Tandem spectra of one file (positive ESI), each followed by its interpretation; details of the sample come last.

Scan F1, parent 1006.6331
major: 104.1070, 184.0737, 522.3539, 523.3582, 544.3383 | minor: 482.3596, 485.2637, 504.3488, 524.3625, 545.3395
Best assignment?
Ion formula probably C48H98NO16P2+. Another ion of the same compound would help confirm this. Much of the strong signal is not assigned to this ion. Retention 7.7 min.

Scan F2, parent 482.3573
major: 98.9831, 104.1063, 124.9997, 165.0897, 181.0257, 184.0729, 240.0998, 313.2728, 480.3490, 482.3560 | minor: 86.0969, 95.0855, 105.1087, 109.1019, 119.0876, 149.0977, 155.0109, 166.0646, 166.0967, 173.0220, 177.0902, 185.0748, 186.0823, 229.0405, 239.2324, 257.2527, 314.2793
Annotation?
Tentatively the lipid PC O-16:0 (C24H52NO6P, [M+H]+). Retention 7.8 min.
Peak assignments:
86.0969 C5H12N+
98.9831 H4O4P+
104.1063 C5H14NO+
124.9997 C2H6O4P+
155.0109 C3H8O5P+
181.0257 C5H10O5P+
184.0729 C5H15NO4P+
240.0998 C8H19NO5P+
313.2728 C19H37O3+ (loss of C5H16NO3P)

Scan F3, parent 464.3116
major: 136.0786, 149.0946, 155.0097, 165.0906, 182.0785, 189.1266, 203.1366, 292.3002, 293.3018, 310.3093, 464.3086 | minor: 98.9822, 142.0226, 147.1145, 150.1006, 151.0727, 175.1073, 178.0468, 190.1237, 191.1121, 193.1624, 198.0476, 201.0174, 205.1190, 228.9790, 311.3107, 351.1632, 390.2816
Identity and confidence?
Tentatively the lipid LPE O-18:2 (C23H46NO6P, [M+H]+). Retention 7.8 min.
Peak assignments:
155.0097 C3H8O5P+
165.0906 C10H13O2+
189.1266 C13H17O+
292.3002 C20H38N+ (loss of C3H9O6P)
310.3093 C20H40NO+ (loss of C3H7O5P)
464.3086 precursor

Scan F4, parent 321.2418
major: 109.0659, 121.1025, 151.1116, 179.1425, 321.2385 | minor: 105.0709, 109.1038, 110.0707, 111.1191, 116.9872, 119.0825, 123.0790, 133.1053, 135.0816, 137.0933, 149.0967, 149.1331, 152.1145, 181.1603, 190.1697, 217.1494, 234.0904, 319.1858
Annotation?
The ion is C20H33O3+. A better scan would help confirm this. Retention 7.8 min.
Peak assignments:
149.0967 C10H13O+ (loss of C10H20O2)
149.1331 C11H17+ (loss of C9H16O3)
151.1116 C10H15O+ (loss of C10H18O2)
179.1425 C12H19O+ (loss of C8H14O2)
321.2385 precursor

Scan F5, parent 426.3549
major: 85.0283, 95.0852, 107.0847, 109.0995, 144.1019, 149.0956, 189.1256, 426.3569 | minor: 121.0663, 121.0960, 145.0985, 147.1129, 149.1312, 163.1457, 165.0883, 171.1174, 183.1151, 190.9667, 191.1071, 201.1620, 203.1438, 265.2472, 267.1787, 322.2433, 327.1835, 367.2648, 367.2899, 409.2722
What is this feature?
Ion formula probably C25H48NO4+. Retention 7.8 min.
Peak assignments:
85.0283 C4H5O2+
95.0852 C7H11+
107.0847 C8H11+
144.1019 C7H14NO2+
149.0956 C10H13O+
149.1312 C11H17+
171.1174 C13H15+
191.1071 C12H15O2+
426.3569 precursor

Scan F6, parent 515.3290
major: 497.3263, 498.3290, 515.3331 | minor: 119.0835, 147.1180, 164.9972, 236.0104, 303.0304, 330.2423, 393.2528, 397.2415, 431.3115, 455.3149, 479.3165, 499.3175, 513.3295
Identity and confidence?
Ion formula probably C26H47N2O8+. Retention 7.9 min.

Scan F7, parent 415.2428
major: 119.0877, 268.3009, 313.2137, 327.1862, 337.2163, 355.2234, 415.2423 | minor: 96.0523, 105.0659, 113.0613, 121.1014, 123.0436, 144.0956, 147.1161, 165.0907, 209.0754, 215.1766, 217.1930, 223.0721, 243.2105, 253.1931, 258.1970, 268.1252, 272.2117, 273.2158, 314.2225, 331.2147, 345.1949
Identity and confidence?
Ion formula probably C23H36NaO5+. Retention 7.9 min.
Peak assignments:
121.1014 C9H13+
123.0436 C7H7O2+
147.1161 C11H15+
165.0907 C10H13O2+
243.2105 C18H27+ (loss of C5H9NaO5)
313.2137 C19H30NaO2+ (loss of C4H6O3)
314.2225 C21H30O2+•
337.2163 C23H29O2+ (loss of H7NaO3)
355.2234 C21H32NaO3+ (loss of C2H4O2)
415.2423 precursor
Structure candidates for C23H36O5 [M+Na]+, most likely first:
CC(=O)OC1CC(C)CCC=C(C=O)C(OC(C)=O)C1C(C)CCC=C(C)C (in silico), p=0.10
CC(=O)OC1(OC(C)=O)CC2C(CCC3CCCCC32C)C2CCC(O)C21C, p=0.05
something else, p=0.85

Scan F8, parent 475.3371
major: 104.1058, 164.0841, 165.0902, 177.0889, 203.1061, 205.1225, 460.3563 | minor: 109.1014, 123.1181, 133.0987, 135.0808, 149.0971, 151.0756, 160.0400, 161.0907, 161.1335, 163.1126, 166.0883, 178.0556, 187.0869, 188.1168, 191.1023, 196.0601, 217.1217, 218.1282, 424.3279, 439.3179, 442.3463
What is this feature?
The ion is C29H47O5+. A better scan would help confirm this. Retention 7.9 min.
Peak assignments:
109.1014 C8H13+
135.0808 C9H11O+
151.0756 C9H11O2+
165.0902 C10H13O2+
203.1061 C13H15O2+
205.1225 C13H17O2+
217.1217 C14H17O2+
439.3179 C29H43O3+ (loss of 2 H2O)

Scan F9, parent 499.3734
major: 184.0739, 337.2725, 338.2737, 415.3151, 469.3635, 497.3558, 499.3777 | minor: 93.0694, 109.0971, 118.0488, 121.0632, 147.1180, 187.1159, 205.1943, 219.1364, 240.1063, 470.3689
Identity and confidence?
Losses from the precursor: CH2O to 469.3635. Small ions: 93.0694 C7H9+. Retention 7.9 min.

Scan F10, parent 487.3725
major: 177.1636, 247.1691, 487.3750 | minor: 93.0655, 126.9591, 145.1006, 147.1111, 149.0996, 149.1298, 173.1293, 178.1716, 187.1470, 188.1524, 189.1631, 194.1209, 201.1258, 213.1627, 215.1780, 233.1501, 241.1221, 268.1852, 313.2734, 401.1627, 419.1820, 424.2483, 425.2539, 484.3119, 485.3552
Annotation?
C29H52NaO4+; most likely C29H52O4 as [M+Na]+. No structure assigned. Another ion of the same compound would help confirm this. Retention 8.0 min.
Peak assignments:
145.1006 C11H13+
177.1636 C13H21+
187.1470 C14H19+
189.1631 C14H21+
213.1627 C16H21+
233.1501 C13H22NaO2+
247.1691 C16H23O2+
313.2734 C19H37O3+ (loss of C10H15NaO)
487.3750 precursor

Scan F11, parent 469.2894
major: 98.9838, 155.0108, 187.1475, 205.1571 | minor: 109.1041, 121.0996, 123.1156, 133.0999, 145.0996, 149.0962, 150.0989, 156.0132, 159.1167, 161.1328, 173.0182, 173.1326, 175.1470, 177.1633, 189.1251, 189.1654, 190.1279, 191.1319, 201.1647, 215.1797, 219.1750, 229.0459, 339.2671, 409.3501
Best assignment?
Probably LPG O-16:1, C22H45O8P, as [M+H]+. Retention 8.0 min.
Peak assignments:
98.9838 H4O4P+
123.1156 C9H15+
149.0962 C10H13O+
155.0108 C3H8O5P+
159.1167 C12H15+
161.1328 C12H17+
175.1470 C13H19+
187.1475 C14H19+
215.1797 C16H23+
229.0459 C6H14O7P+

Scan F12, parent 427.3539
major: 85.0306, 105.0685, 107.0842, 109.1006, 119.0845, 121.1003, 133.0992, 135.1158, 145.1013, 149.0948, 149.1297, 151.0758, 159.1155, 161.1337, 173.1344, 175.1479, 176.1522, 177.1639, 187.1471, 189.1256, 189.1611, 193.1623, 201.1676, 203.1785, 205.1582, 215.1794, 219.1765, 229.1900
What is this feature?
C29H47O2+; most likely C29H46O2 as [M+H]+. No structure assigned. A better scan would help confirm this. Retention 8.0 min.
Peak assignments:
109.1006 C8H13+
119.0845 C9H11+
121.1003 C9H13+
135.1158 C10H15+
145.1013 C11H13+
149.0948 C10H13O+
151.0758 C9H11O2+
175.1479 C13H19+
177.1639 C13H21+
187.1471 C14H19+
203.1785 C15H23+
205.1582 C14H21O+
215.1794 C16H23+
Structure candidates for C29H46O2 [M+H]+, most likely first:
Cholesta-3,5-dien-3-ol acetate, CC(=O)OC1=CC2=CCC3C(CCC4(C)C(C(C)CCCC(C)C)CCC34)C2(C)CC1, p=0.19
CC(=O)OC1CCC2(C)C(=CCC3C2CCC2(C)C(C(C)C=CCC(C)C)CCC32)C1, p=0.06
something else, p=0.75

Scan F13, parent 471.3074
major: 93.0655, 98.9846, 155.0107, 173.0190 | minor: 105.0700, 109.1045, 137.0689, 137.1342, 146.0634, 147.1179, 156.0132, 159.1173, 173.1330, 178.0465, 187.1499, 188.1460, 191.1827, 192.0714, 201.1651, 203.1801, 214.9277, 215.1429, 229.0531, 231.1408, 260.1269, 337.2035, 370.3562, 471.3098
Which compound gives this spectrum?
Tentatively the lipid LPG O-16:0 (C22H47O8P, [M+H]+). A better scan would help confirm this. Retention 8.1 min.
Peak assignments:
98.9846 H4O4P+
105.0700 C8H9+
155.0107 C3H8O5P+
159.1173 C12H15+
173.1330 C13H17+
215.1429 C15H19O+
471.3098 precursor

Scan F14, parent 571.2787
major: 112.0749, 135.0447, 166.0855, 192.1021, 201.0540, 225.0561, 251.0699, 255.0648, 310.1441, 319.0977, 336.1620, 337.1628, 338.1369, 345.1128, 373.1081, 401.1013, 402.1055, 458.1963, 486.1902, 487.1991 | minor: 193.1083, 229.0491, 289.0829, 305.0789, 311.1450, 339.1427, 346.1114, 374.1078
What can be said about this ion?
[M+H]+ of C34H38N2O6; a weak lead is O=C(C1C=CC(c2ccc3c(c2)OCO3)C(C=Cc2ccc3c(c2)OCO3)C1C(=O)N1CCCCC1)N1CCCCC1 or something close to it. Retention 8.2 min.
Peak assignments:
112.0749 C6H10NO+
135.0447 C8H7O2+
166.0855 C9H12NO2+
192.1021 C11H14NO2+
201.0540 C12H9O3+
229.0491 C13H9O4+
251.0699 C16H11O3+
255.0648 C15H11O4+
305.0789 C19H13O4+
310.1441 C19H20NO3+
319.0977 C23H13NO+•
336.1620 C24H20N2+•
337.1628 C18H25O6+
338.1369 C20H20NO4+
345.1128 C22H17O4+
401.1013 C24H17O6+ (loss of C10H22N2)
458.1963 C28H28NO5+ (loss of C6H11NO)
486.1902 C29H28NO6+ (loss of C5H11N)
487.1991 C32H27N2O3+ (loss of C2H12O3)
Structure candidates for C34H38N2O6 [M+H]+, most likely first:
O=C(C1C=CC(c2ccc3c(c2)OCO3)C(C=Cc2ccc3c(c2)OCO3)C1C(=O)N1CCCCC1)N1CCCCC1, p=0.15
O=C(C1C=CC(c2ccc3c(c2)OCO3)C(C(=O)N2CCCCC2)C1C=Cc1ccc2c(c1)OCO2)N1CCCCC1, p=0.13
Pipercyclobutanamide A(rel), O=C(C=CC1C(C=Cc2ccc3c(c2)OCO3)C(C(=O)N2CCCCC2)C1c1ccc2c(c1)OCO2)N1CCCCC1, p=0.05
O=C(C=CC1C(c2ccc3c(c2)OCO3)C=CC(C(=O)N2CCCCC2)C1c1ccc2c(c1)OCO2)N1CCCCC1, p=0.05
O=C(C1C(C=Cc2ccc3c(c2)OCO3)C(C=Cc2ccc3c(c2)OCO3)C1C(=O)N1CCCCC1)N1CCCCC1, p=0.03
something else, p=0.59

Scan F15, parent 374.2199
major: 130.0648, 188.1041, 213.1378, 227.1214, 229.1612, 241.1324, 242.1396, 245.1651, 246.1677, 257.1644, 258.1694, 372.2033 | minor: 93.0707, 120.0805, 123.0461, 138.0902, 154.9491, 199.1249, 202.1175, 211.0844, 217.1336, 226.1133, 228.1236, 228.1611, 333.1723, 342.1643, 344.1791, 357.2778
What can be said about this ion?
Small ions: 130.0648 C9H8N+, 120.0805 C8H10N+. Often a marker: 130.0648 (indole methylene); isomers are possible. Retention 8.2 min.

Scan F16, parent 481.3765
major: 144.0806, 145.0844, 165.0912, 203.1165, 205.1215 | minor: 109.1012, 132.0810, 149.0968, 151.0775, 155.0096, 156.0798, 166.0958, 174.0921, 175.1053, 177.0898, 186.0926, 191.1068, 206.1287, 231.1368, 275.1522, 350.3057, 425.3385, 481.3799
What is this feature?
Ion formula probably C31H49N2O2+. Retention 8.3 min.
Peak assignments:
109.1012 C8H13+
144.0806 C10H10N+
156.0798 C11H10N+
165.0912 C10H13O2+
177.0898 C11H13O2+
191.1068 C12H15O2+
203.1165 C12H15N2O+
205.1215 C13H17O2+
481.3799 precursor

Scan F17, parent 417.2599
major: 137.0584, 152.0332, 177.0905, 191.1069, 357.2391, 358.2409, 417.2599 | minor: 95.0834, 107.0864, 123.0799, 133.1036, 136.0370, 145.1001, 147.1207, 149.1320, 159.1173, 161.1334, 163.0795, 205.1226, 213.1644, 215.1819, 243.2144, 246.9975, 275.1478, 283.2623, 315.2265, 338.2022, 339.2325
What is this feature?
Ion formula probably C23H38NaO5+. A better scan would help confirm this. Retention 8.3 min.

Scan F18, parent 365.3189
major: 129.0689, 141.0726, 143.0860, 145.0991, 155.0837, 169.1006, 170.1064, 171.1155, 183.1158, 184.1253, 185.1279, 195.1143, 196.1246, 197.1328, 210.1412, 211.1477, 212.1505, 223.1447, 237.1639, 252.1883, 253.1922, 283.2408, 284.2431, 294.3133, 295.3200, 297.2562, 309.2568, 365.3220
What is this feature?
Ion formula probably C27H41+. Retention 8.3 min.
Peak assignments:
129.0689 C10H9+
143.0860 C11H11+
169.1006 C13H13+ (loss of C14H28)
183.1158 C14H15+ (loss of C13H26)
184.1253 C14H16+•
196.1246 C15H16+•
197.1328 C15H17+ (loss of C12H24)
211.1477 C16H19+ (loss of C11H22)
237.1639 C18H21+ (loss of C9H20)
283.2408 C21H31+ (loss of C6H10)
297.2562 C22H33+ (loss of C5H8)
309.2568 C23H33+ (loss of C4H8)
365.3220 precursor
Structure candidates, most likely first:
Cc1cc2c(c3c1C(C(C)CCCC(C)C)CC3)CCC1CC(O)CCC21C as [M+H-H2O]+, p=0.09
Cc1c2c(cc3c1CCC1(C)C3CCC1C(C)CCCC(C)C)C=CCC2 as [M+H]+, p=0.05
something else, p=0.86

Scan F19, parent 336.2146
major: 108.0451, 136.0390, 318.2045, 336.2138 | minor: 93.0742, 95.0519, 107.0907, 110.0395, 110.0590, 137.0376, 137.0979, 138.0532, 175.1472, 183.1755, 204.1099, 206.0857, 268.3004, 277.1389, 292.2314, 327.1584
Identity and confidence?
[M+H]+ of C19H29NO4; a weak lead is 5-(dodecanoylamino)-2-hydroxybenzoic acid, CCCCCCCCCCCC(=O)Nc1ccc(O)c(C(=O)O)c1 or something close to it. A better scan would help confirm this. Retention 8.4 min.
Peak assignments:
108.0451 C6H6NO+
110.0590 C6H8NO+
136.0390 C7H6NO2+
175.1472 C13H19+ (loss of C6H11NO4)
318.2045 C19H28NO3+ (loss of H2O)
336.2138 precursor
Structure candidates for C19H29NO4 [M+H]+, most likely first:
5-(dodecanoylamino)-2-hydroxybenzoic acid, CCCCCCCCCCCC(=O)Nc1ccc(O)c(C(=O)O)c1, p=0.66
something else, p=0.34

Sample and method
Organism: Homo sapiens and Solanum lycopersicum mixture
Instrument: maXis
Study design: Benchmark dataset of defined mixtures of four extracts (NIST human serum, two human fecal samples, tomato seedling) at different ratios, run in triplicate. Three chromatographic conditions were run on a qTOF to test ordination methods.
This injection: material: mixture of human serum (NIST SRM 1950), human fecal extracts and tomato seedling extract; serum percent: 0; extract: 70/30 methanol/water, SPE Oasis HLB
Data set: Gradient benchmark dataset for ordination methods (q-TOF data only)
